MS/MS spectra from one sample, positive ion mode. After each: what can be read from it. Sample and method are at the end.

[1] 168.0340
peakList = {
    93.989: 0.034,
    94.033: (1.000, "C2H8NOS+ loss of C2H2O3"),
    95.020: 0.049,
    95.035: 0.035,
    96.963: 0.102,
    102.058: 0.034,
    108.004: 0.080,
    114.051: 0.035,
    122.028: (0.802, "C3H8NO2S+ loss of CH2O2"),
    123.030: 0.034,
    127.052: 0.035,
    140.061: 0.051,
    153.062: 0.035,
    165.068: 0.129
}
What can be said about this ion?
C4H10NO4S+; most likely C4H9NO4S as [M+H]+. No structure assigned. A better scan would help confirm this. Estimated probability 0.71. Observed at 3.7 min.

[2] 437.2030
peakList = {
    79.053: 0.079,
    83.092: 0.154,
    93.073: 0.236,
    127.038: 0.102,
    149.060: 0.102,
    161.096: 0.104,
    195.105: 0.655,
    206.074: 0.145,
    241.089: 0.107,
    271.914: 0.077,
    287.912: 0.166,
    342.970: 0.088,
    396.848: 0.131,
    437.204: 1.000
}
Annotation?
No confident formula. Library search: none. Observed at 3.7 min.

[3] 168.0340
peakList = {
    83.996: 0.053,
    91.059: 0.056,
    94.033: (1.000, "C2H8NOS+ loss of C2H2O3"),
    95.033: 0.095,
    101.040: 0.036,
    112.041: 0.056,
    115.058: 0.056,
    122.027: 0.807,
    128.074: 0.079,
    135.067: 0.039,
    164.057: 0.039,
    165.074: 0.089,
    166.085: 0.047,
    168.032: (0.090, "precursor")
}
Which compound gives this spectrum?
C4H10NO4S+; most likely C4H9NO4S as [M+H]+. No structure assigned. A better scan would help confirm this. Estimated probability 0.71. Observed at 3.7 min.

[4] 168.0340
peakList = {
    66.037: 0.222,
    78.036: 0.050,
    94.033: (1.000, "C2H8NOS+ loss of C2H2O3"),
    95.015: 0.035,
    95.035: 0.059,
    122.028: (0.373, "C3H8NO2S+ loss of CH2O2"),
    128.070: 0.078
}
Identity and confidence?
C4H10NO4S+; most likely C4H9NO4S as [M+H]+. No structure assigned. A better scan would help confirm this. Estimated probability 0.71. Observed at 3.6 min.

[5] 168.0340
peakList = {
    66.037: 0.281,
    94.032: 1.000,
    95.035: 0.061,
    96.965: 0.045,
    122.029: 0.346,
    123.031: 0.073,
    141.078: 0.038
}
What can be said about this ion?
Ion formula probably C4H10NO4S+. A better scan would help confirm this. Observed at 3.6 min.

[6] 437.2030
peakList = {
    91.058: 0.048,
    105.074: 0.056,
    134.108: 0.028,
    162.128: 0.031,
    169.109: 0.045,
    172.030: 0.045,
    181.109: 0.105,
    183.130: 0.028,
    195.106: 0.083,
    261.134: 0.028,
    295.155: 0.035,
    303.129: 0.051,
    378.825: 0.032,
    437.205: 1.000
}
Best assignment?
No confident formula. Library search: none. Observed at 3.7 min.

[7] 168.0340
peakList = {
    66.037: 0.230,
    69.938: 0.045,
    71.932: 0.053,
    78.035: 0.057,
    94.032: (1.000, "C2H8NOS+ loss of C2H2O3"),
    95.036: 0.085,
    96.963: 0.031,
    122.029: 0.316
}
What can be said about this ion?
C4H10NO4S+; most likely C4H9NO4S as [M+H]+. No structure assigned. A better scan would help confirm this. Estimated probability 0.71. Observed at 3.7 min.

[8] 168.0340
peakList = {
    89.043: 0.059,
    94.032: (1.000, "C2H8NOS+ loss of C2H2O3"),
    94.969: 0.034,
    95.035: 0.120,
    96.968: 0.033,
    104.015: 0.102,
    122.028: (0.427, "C3H8NO2S+ loss of CH2O2"),
    123.034: 0.066,
    127.059: 0.033,
    128.074: 0.068,
    134.064: 0.032,
    138.985: 0.159,
    140.061: 0.066,
    141.061: 0.032
}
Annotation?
C4H10NO4S+; most likely C4H9NO4S as [M+H]+. No structure assigned. A better scan would help confirm this. Estimated probability 0.71. Observed at 3.6 min.

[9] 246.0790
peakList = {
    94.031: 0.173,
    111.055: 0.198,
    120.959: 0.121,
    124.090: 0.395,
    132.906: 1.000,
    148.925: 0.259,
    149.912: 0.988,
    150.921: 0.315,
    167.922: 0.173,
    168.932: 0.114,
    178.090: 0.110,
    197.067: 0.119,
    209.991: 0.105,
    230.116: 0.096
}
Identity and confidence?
No confident formula. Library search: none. Observed at 3.6 min.

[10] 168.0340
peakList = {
    66.037: 0.157,
    67.040: 0.036,
    79.043: 0.052,
    94.033: (1.000, "C2H8NOS+ loss of C2H2O3"),
    95.038: 0.034,
    96.962: 0.034,
    122.028: (0.252, "C3H8NO2S+ loss of CH2O2"),
    123.031: 0.042,
    128.065: 0.032
}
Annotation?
C4H10NO4S+; most likely C4H9NO4S as [M+H]+. No structure assigned. A better scan would help confirm this. Estimated probability 0.71. Observed at 3.6 min.

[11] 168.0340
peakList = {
    94.033: (1.000, "C2H8NOS+ loss of C2H2O3"),
    96.969: 0.034,
    104.019: 0.061,
    109.019: 0.042,
    112.044: 0.070,
    114.048: 0.055,
    121.914: 0.039,
    122.029: (0.666, "C3H8NO2S+ loss of CH2O2"),
    123.030: 0.172,
    127.058: 0.062,
    134.069: 0.041,
    135.017: 0.039,
    142.084: 0.055,
    152.070: 0.121
}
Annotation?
C4H10NO4S+; most likely C4H9NO4S as [M+H]+. No structure assigned. A better scan would help confirm this. Estimated probability 0.71. Observed at 3.6 min.

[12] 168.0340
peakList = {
    87.949: 0.064,
    94.022: 0.449,
    94.033: (0.896, "C2H8NOS+ loss of C2H2O3"),
    95.035: 0.166,
    96.967: 0.107,
    102.050: 0.057,
    104.019: 0.060,
    105.051: 0.107,
    112.042: 0.175,
    122.027: (1.000, "C3H8NO2S+ loss of CH2O2"),
    128.069: 0.177,
    139.060: 0.060,
    152.063: 0.140,
    152.073: 0.070
}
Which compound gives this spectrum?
C4H10NO4S+; most likely C4H9NO4S as [M+H]+. No structure assigned. Estimated probability 0.76. Observed at 3.7 min.

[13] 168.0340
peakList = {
    55.942: 0.031,
    66.037: 0.244,
    78.037: (0.099, "C2H8NS+ loss of C2H2O4"),
    93.060: 0.048,
    94.032: (1.000, "C2H8NOS+ loss of C2H2O3"),
    95.034: 0.089,
    96.965: 0.054,
    122.028: (0.376, "C3H8NO2S+ loss of CH2O2"),
    128.065: 0.070
}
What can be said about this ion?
C4H10NO4S+; most likely C4H9NO4S as [M+H]+. No structure assigned. A better scan would help confirm this. Estimated probability 0.71. Observed at 3.6 min.

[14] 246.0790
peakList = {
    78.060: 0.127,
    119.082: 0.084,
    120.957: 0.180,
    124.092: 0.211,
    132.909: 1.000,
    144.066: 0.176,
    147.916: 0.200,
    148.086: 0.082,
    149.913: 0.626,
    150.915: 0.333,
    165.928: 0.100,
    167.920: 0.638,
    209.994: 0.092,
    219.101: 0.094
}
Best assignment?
By mass alone: 144.066 C6H10NO3+. No confident formula. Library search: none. Observed at 3.6 min.

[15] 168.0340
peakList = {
    66.036: 0.146,
    67.039: 0.070,
    78.036: 0.062,
    94.032: (1.000, "C2H8NOS+ loss of C2H2O3"),
    94.070: 0.035,
    95.017: (0.116, "C2H7O2S+ loss of C2H3NO2"),
    95.036: 0.152,
    122.027: (0.396, "C3H8NO2S+ loss of CH2O2"),
    135.024: 0.041,
    152.065: 0.053
}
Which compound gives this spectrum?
C4H10NO4S+; most likely C4H9NO4S as [M+H]+. No structure assigned. A better scan would help confirm this. Estimated probability 0.71. Observed at 3.7 min.

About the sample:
Organism or sample type: Bacillus velezensis and Rhizoctonia solani
Instrument: Xevo G2 Q-Tof
Study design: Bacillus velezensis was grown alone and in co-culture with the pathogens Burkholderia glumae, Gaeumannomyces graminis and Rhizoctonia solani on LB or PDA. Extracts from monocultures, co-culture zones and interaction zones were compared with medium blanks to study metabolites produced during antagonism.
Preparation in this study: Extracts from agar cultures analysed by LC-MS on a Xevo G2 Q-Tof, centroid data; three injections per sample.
Setting: interaction zone
Treatment: co-culture with R. solani
Study: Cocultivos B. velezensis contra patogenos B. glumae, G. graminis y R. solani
